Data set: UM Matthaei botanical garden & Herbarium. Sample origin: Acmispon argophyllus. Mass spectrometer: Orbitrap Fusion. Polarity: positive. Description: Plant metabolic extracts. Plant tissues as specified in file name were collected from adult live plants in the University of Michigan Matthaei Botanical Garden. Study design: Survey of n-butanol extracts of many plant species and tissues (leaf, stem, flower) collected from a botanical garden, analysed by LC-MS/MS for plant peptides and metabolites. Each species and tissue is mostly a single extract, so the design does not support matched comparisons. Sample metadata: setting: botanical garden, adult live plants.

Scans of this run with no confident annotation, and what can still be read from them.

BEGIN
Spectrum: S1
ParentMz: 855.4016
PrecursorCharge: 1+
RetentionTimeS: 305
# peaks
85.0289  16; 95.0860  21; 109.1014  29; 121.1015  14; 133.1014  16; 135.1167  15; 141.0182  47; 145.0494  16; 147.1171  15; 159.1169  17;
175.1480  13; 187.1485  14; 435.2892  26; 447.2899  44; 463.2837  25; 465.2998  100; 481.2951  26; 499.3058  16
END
Tentative composition C42H63O18+. Estimated probability 0.79.
Peak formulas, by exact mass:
  85.0289: C4H5O2+
  95.0860: C7H11+
  109.1014: C8H13+
  121.1015: C9H13+
  133.1014: C10H13+
  135.1167: C10H15+
  141.0182: C6H5O4+
  145.0494: C6H9O4+
  147.1171: C11H15+
  159.1169: C12H15+
  175.1480: C13H19+
  187.1485: C14H19+
  435.2892: C29H39O3+
  447.2899: C30H39O3+
  463.2837: C30H39O4+
  465.2998: C30H41O4+
  481.2951: C30H41O5+
  499.3058: C30H43O6+

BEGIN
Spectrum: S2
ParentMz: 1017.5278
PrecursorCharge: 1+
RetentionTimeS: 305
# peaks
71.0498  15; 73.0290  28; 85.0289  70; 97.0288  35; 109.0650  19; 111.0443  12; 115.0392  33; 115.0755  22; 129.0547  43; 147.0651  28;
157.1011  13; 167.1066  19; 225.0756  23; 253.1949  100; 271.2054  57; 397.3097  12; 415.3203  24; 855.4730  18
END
Tentatively coreajaponins A, CC(CCC1(O)OC2CC3C4CC=C5CC(OC6OC(CO)C(OC7OCC(O)C(O)C7O)C(O)C6OC6OC(C)C(O)C(O)C6O)CCC5(C)C4CCC3(C)C2C1C)COC1OC(CO)C(O)C(O)C1O or a related isomer (C50H82O22, [M+H-H2O]+). Likely class: Steroids and steroid derivatives. Estimated probability 0.52.
Peak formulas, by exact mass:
  71.0498: C4H7O+
  73.0290: C3H5O2+
  85.0289: C4H5O2+
  97.0288: C5H5O2+
  109.0650: C7H9O+
  111.0443: C6H7O2+
  115.0392: C5H7O3+
  115.0755: C6H11O2+
  129.0547: C6H9O3+
  147.0651: C6H11O4+
  157.1011: C12H13+
  167.1066: C10H15O2+
  225.0756: C11H13O5+
  253.1949: C19H25+
  271.2054: C19H27O+
  397.3097: C27H41O2+
  415.3203: C27H43O3+
  855.4730: C44H71O16+

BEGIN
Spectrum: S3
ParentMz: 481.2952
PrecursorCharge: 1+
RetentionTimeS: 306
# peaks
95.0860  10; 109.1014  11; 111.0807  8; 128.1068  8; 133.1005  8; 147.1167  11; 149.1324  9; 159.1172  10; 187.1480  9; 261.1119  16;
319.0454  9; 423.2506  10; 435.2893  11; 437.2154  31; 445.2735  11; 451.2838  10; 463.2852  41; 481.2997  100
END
Losses from the precursor: H2O to 463.2852, CH2O to 451.2838, 2 H2O to 445.2735, CH2O2 to 435.2893. Low-mass fragments fit 159.1172 C12H15+, 147.1167 C11H15+, 133.1005 C10H13+, 111.0807 C7H11O+, 109.1014 C8H13+, 95.0860 C7H11+. No confident formula. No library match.

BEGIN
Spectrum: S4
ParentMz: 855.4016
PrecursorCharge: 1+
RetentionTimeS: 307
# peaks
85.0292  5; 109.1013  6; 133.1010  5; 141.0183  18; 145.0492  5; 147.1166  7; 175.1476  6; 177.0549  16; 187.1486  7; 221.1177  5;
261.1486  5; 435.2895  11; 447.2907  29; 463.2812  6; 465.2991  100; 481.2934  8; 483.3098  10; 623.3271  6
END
Tentative composition C42H63O18+. This scan alone may not settle the call. Estimated probability 0.77.
Peak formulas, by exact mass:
  85.0292: C4H5O2+
  109.1013: C8H13+
  133.1010: C10H13+
  141.0183: C6H5O4+
  145.0492: C6H9O4+
  147.1166: C11H15+
  175.1476: C13H19+
  177.0549: C10H9O3+
  187.1486: C14H19+
  221.1177: C13H17O3+
  261.1486: C16H21O3+
  435.2895: C29H39O3+
  447.2907: C30H39O3+
  465.2991: C30H41O4+
  481.2934: C30H41O5+
  483.3098: C30H43O5+
  623.3271: C29H51O14+

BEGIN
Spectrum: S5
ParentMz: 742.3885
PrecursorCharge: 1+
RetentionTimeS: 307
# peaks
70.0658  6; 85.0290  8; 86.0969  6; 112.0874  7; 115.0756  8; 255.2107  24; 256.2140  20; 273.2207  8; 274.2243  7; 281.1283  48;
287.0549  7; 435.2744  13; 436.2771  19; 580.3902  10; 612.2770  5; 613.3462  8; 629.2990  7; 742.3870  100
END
Tentative composition C33H60NO17+. This scan alone may not settle the call.

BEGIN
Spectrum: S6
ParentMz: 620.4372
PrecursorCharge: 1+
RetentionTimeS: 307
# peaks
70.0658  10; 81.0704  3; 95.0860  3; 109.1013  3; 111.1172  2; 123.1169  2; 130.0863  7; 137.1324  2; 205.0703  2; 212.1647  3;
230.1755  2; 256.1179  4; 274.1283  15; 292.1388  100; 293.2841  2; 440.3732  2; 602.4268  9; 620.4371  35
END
Candidate ion formulas, none certain: C32H62NO10+, score 0.88. Under C32H62NO10+: assigned ions: 602.4268 C32H60NO9+, 292.1388 C12H22NO7+, 274.1283 C12H20NO6+, 256.1179 C12H18NO5+, 130.0863 C6H12NO2+, 70.0658 C4H8N+. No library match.

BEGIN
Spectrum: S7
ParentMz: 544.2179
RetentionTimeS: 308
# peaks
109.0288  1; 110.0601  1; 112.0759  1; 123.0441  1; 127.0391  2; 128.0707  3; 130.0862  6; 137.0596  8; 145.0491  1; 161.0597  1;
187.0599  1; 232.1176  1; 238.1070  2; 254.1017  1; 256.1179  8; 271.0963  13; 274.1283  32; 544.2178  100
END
Candidate ion formulas, none certain: C28H34NO10+, score 0.85. Under C28H34NO10+: peaks explained: 274.1283 C12H20NO6+, 271.0963 C16H15O4+, 256.1179 C12H18NO5+, 238.1070 C12H16NO4+, 232.1176 C10H18NO5+, 187.0599 C8H11O5+, 161.0597 C10H9O2+, 137.0596 C8H9O2+, 127.0391 C6H7O3+. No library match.

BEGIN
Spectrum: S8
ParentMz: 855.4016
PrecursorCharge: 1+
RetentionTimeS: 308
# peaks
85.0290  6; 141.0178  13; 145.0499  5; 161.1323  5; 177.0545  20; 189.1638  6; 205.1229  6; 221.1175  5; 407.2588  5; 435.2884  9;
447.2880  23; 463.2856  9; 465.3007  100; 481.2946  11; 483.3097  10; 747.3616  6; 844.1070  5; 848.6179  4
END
Tentative composition C42H63O18+. This scan alone may not settle the call. Estimated probability 0.77.
Peak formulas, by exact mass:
  85.0290: C4H5O2+
  141.0178: C6H5O4+
  145.0499: C6H9O4+
  161.1323: C12H17+
  177.0545: C10H9O3+
  189.1638: C14H21+
  205.1229: C13H17O2+
  221.1175: C13H17O3+
  407.2588: C27H35O3+
  435.2884: C29H39O3+
  447.2880: C30H39O3+
  463.2856: C30H39O4+
  465.3007: C30H41O4+
  481.2946: C30H41O5+
  483.3097: C30H43O5+
  747.3616: C39H55O14+

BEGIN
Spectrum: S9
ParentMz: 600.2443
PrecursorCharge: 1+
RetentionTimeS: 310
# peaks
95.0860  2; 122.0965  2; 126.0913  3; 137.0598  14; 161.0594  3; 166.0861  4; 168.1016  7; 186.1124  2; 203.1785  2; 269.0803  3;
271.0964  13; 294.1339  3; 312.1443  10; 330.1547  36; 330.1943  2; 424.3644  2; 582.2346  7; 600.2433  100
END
Losses from the precursor: H2O to 582.2346. Candidate ion formulas, none certain: C31H38NO11+, score 0.82; C29H39NNaO11+, score 0.09. Top candidate: [M+H]+ of C31H37NO11. Under C31H38NO11+: main product ions: 582.2346 C31H36NO10+, 330.1547 C15H24NO7+, 312.1443 C15H22NO6+, 294.1339 C15H20NO5+, 271.0964 C16H15O4+, 269.0803 C16H13O4+, 186.1124 C9H16NO3+, 168.1016 C9H14NO2+, 166.0861 C9H12NO2+, 161.0594 C10H9O2+, 137.0598 C8H9O2+, 126.0913 C7H12NO+, 122.0965 C8H12N+, 95.0860 C7H11+. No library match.

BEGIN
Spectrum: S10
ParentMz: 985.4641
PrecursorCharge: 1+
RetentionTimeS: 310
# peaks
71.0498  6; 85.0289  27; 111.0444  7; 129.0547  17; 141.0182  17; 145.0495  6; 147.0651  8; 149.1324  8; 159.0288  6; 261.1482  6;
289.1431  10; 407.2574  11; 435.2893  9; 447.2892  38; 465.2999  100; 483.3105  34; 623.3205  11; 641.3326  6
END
C48H73O21+; most likely C48H72O21 as [M+H]+. No structure assigned. Estimated probability 0.87.
Peak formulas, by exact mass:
  71.0498: C4H7O+
  85.0289: C4H5O2+
  111.0444: C6H7O2+
  129.0547: C6H9O3+
  141.0182: C6H5O4+
  145.0495: C6H9O4+
  147.0651: C6H11O4+
  159.0288: C6H7O5+
  261.1482: C16H21O3+
  289.1431: C17H21O4+
  407.2574: C27H35O3+
  435.2893: C29H39O3+
  447.2892: C30H39O3+
  465.2999: C30H41O4+
  483.3105: C30H43O5+
  623.3205: C36H47O9+
  641.3326: C36H49O10+

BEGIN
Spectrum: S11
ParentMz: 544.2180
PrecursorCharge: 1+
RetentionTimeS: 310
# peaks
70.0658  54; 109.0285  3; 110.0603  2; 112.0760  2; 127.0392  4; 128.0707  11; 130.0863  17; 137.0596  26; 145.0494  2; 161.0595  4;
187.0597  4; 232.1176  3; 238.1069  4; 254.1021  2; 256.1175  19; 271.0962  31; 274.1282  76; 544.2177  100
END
Candidate ion formulas, none certain: C28H34NO10+, score 0.75. Under C28H34NO10+: peaks explained: 274.1282 C12H20NO6+, 271.0962 C16H15O4+, 256.1175 C12H18NO5+, 238.1069 C12H16NO4+, 187.0597 C8H11O5+, 161.0595 C10H9O2+, 137.0596 C8H9O2+, 127.0392 C6H7O3+. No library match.

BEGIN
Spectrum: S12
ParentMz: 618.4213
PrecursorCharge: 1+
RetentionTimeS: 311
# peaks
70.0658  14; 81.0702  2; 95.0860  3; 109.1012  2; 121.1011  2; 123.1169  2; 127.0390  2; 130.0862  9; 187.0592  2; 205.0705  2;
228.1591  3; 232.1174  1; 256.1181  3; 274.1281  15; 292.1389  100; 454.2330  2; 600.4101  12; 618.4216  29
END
Losses from the precursor: H2O to 600.4101. Candidate ion formulas, none certain: C32H60NO10+, score 0.90. Top candidate: [M+H]+ of C32H59NO10. Under C32H60NO10+: fragments: 600.4101 C32H58NO9+, 292.1389 C12H22NO7+, 274.1281 C12H20NO6+, 130.0862 C6H12NO2+, 70.0658 C4H8N+. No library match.

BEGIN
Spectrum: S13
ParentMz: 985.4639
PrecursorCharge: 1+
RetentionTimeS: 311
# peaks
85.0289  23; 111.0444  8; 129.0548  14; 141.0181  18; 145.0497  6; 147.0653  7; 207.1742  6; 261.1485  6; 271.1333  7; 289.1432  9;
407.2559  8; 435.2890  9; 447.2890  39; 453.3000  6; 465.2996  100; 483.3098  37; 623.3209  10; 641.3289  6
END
C48H73O21+; most likely C48H72O21 as [M+H]+. No structure assigned. Estimated probability 0.87.
Peak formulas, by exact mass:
  85.0289: C4H5O2+
  111.0444: C6H7O2+
  129.0548: C6H9O3+
  141.0181: C6H5O4+
  145.0497: C6H9O4+
  147.0653: C6H11O4+
  207.1742: C14H23O+
  261.1485: C16H21O3+
  271.1333: C17H19O3+
  289.1432: C17H21O4+
  435.2890: C29H39O3+
  447.2890: C30H39O3+
  453.3000: C29H41O4+
  465.2996: C30H41O4+
  483.3098: C30H43O5+
  623.3209: C36H47O9+

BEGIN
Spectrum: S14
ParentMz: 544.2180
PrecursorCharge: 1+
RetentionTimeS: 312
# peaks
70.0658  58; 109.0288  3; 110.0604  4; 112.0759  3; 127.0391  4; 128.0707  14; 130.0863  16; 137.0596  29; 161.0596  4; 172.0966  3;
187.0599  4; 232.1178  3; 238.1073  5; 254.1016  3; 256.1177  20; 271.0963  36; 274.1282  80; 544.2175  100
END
Candidate ion formulas, none certain: C28H34NO10+, score 0.75. Under C28H34NO10+: main product ions: 274.1282 C12H20NO6+, 271.0963 C16H15O4+, 256.1177 C12H18NO5+, 238.1073 C12H16NO4+, 187.0599 C8H11O5+, 161.0596 C10H9O2+, 137.0596 C8H9O2+, 127.0391 C6H7O3+. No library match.

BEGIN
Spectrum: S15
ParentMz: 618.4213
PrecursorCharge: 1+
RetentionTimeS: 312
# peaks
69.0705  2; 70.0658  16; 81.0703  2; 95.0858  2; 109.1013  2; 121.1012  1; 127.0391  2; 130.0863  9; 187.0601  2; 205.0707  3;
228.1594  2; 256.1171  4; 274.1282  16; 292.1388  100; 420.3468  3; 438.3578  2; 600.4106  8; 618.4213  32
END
Candidate ion formulas, none certain: C32H60NO10+, score 0.89. Under C32H60NO10+: main product ions: 600.4106 C32H58NO9+, 292.1388 C12H22NO7+, 274.1282 C12H20NO6+, 130.0863 C6H12NO2+, 70.0658 C4H8N+. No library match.

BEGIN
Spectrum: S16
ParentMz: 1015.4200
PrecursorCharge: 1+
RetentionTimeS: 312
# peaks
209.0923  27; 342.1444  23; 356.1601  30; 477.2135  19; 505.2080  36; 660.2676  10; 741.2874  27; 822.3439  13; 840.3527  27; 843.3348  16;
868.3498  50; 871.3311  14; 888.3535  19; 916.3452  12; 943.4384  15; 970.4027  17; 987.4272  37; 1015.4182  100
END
Tentative composition C53H59N8O13+. Estimated probability 0.56.
Peak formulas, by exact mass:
  209.0923: C10H13N2O3+
  342.1444: C18H20N3O4+
  356.1601: C19H22N3O4+
  888.3535: C47H50N7O11+
  943.4384: C51H59N8O10+
  970.4027: C52H56N7O12+
  987.4272: C52H59N8O12+
  1015.4182: C53H59N8O13+ (precursor)

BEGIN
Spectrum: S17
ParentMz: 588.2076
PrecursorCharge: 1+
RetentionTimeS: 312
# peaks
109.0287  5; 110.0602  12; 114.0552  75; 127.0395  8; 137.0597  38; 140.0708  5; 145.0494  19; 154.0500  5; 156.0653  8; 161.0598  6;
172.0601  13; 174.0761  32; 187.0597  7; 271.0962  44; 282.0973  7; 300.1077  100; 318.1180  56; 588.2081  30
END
Tentative composition C29H34NO12+. This scan alone may not settle the call. Estimated probability 0.86.
Peak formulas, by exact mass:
  109.0287: C6H5O2+
  127.0395: C6H7O3+
  137.0597: C8H9O2+
  145.0494: C6H9O4+
  154.0500: C7H8NO3+
  156.0653: C7H10NO3+
  161.0598: C10H9O2+
  172.0601: C7H10NO4+
  174.0761: C7H12NO4+
  187.0597: C8H11O5+
  271.0962: C16H15O4+
  282.0973: C13H16NO6+
  300.1077: C13H18NO7+
  318.1180: C13H20NO8+
  588.2081: C29H34NO12+ (precursor)

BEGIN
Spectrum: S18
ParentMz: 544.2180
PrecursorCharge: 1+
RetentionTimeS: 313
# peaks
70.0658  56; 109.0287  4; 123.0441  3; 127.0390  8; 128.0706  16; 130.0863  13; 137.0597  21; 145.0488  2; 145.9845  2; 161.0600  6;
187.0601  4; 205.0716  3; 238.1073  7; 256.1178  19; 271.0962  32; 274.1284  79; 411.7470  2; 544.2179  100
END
Candidate ion formulas, none certain: C28H34NO10+, score 0.80. Under C28H34NO10+: peaks explained: 274.1284 C12H20NO6+, 271.0962 C16H15O4+, 256.1178 C12H18NO5+, 238.1073 C12H16NO4+, 187.0601 C8H11O5+, 161.0600 C10H9O2+, 137.0597 C8H9O2+, 127.0390 C6H7O3+, 109.0287 C6H5O2+. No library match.

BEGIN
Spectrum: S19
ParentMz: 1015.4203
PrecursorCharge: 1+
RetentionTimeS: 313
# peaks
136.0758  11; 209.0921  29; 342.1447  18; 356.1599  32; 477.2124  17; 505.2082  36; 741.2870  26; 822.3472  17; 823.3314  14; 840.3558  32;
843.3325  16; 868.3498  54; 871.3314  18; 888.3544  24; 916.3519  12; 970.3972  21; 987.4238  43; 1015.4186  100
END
Tentative composition C53H59N8O13+. Estimated probability 0.56.
Peak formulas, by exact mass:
  136.0758: C8H10NO+
  209.0921: C10H13N2O3+
  342.1447: C18H20N3O4+
  356.1599: C19H22N3O4+
  888.3544: C47H50N7O11+
  916.3519: C48H50N7O12+
  970.3972: C52H56N7O12+
  987.4238: C52H59N8O12+
  1015.4186: C53H59N8O13+ (precursor)

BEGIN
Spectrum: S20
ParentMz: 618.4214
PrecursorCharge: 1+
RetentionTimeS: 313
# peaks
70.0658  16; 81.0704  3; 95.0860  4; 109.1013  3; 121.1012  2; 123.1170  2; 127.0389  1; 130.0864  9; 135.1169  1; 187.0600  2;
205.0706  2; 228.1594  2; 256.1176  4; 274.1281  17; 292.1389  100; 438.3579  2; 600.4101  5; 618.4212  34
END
Candidate ion formulas, none certain: C32H60NO10+, score 0.85. Under C32H60NO10+: main product ions: 600.4101 C32H58NO9+, 292.1389 C12H22NO7+, 274.1281 C12H20NO6+, 130.0864 C6H12NO2+, 70.0658 C4H8N+. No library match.

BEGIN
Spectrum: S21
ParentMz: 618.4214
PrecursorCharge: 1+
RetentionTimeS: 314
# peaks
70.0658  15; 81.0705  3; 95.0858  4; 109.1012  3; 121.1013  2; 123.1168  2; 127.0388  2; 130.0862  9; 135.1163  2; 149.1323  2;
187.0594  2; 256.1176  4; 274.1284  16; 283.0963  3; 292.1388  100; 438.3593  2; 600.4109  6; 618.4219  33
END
Candidate ion formulas, none certain: C32H60NO10+, score 0.85. Under C32H60NO10+: fragments: 600.4109 C32H58NO9+, 292.1388 C12H22NO7+, 274.1284 C12H20NO6+, 130.0862 C6H12NO2+, 70.0658 C4H8N+. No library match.

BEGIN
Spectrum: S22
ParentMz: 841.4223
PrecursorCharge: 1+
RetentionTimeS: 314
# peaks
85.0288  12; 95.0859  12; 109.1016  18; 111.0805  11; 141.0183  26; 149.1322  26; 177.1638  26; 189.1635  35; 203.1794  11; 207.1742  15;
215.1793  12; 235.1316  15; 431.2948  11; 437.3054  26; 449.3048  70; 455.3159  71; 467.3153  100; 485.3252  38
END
Tentative composition C42H65O17+. Estimated probability 0.80.
Peak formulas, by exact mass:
  85.0288: C4H5O2+
  95.0859: C7H11+
  109.1016: C8H13+
  111.0805: C7H11O+
  141.0183: C6H5O4+
  177.1638: C13H21+
  189.1635: C14H21+
  203.1794: C15H23+
  207.1742: C14H23O+
  215.1793: C16H23+
  431.2948: C30H39O2+
  437.3054: C29H41O3+
  449.3048: C30H41O3+
  455.3159: C29H43O4+
  467.3153: C30H43O4+
  485.3252: C30H45O5+

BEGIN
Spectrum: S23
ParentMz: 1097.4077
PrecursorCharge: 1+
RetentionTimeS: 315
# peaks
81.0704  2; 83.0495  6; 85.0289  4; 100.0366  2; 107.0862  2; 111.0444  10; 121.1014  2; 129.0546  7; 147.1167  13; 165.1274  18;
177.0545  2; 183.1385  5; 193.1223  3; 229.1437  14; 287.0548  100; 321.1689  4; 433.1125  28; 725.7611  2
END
Tentative composition C56H62N6NaO16+. Another ion of the same compound would help confirm this. Estimated probability 0.60.
Peak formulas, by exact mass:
  83.0495: C5H7O+
  85.0289: C4H5O2+
  111.0444: C6H7O2+
  129.0546: C6H9O3+
  147.1167: C11H15+
  165.1274: C11H17O+
  183.1385: C11H19O2+

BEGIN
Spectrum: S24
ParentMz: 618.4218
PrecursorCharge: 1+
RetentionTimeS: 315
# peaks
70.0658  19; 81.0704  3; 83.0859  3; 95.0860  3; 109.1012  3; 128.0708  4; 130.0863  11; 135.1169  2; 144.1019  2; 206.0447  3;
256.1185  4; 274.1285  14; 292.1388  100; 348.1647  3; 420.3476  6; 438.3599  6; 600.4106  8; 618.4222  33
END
Candidate ion formulas, none certain: C32H60NO10+, score 0.88. Under C32H60NO10+: fragment formulas: 600.4106 C32H58NO9+, 438.3599 C26H48NO4+, 420.3476 C26H46NO3+, 292.1388 C12H22NO7+, 274.1285 C12H20NO6+, 256.1185 C12H18NO5+, 130.0863 C6H12NO2+, 70.0658 C4H8N+. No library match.

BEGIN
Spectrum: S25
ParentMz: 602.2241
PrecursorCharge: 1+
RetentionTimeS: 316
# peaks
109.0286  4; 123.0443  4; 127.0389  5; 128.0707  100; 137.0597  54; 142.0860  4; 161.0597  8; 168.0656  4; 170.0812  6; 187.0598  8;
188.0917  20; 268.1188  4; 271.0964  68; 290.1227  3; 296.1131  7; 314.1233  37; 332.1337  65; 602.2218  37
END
Candidate ion formulas, none certain: C30H36NO12+, score 0.50. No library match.
